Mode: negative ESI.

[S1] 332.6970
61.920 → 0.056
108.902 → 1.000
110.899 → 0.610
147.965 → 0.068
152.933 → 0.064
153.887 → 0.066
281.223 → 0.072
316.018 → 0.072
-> Likely inorganic or metal-containing ion. tR 4.2 min. Collision energy 35.

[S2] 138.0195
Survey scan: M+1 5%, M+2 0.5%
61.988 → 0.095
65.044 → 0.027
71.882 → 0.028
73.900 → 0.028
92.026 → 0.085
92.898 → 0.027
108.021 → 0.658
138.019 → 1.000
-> Composition C6H4NO3-; not identified further. tR 4.2 min. Collision energy 35.

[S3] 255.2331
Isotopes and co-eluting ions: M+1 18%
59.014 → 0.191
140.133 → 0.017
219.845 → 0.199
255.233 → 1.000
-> Tentative composition C16H31O2-. tR 4.2 min. Collision energy 35.

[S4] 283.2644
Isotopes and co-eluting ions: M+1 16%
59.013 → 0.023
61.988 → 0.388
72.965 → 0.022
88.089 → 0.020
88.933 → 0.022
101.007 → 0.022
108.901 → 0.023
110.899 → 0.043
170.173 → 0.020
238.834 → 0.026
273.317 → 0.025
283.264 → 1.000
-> Tentative composition C18H35O2-. tR 4.2 min. Collision energy 35.

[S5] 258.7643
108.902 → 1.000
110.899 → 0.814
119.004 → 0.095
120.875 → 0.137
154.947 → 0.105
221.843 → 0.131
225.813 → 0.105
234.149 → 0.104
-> Likely inorganic or metal-containing ion. tR 4.2 min. Collision energy 35.

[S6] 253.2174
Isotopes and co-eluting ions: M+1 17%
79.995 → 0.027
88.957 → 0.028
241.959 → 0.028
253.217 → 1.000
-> Tentative composition C16H29O2-. tR 4.2 min. Collision energy 35.

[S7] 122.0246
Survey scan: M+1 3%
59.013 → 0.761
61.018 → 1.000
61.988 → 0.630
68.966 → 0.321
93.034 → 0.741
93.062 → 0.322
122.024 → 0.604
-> Composition C6H4NO2-; not identified further. This scan alone may not settle the call. tR 4.2 min. Collision energy 35.

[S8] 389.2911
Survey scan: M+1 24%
57.017 → 0.055
59.014 → 1.000 <C2H3O2->
92.928 → 0.102
101.094 → 0.042
141.956 → 0.044
150.042 → 0.052
157.873 → 0.044
199.977 → 0.043
204.052 → 0.118
215.154 → 0.043
248.808 → 0.045
282.084 → 0.087
309.011 → 0.043
336.095 → 0.071
-> Tentative composition C21H41O6-. tR 4.2 min. Collision energy 35.

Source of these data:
Organism or sample type: Vibrio cholerae
Acquired on: Thermo Fusion Orbitrap
Method: hilic neg
Material: bacterial cells
Strain: N16961 background
This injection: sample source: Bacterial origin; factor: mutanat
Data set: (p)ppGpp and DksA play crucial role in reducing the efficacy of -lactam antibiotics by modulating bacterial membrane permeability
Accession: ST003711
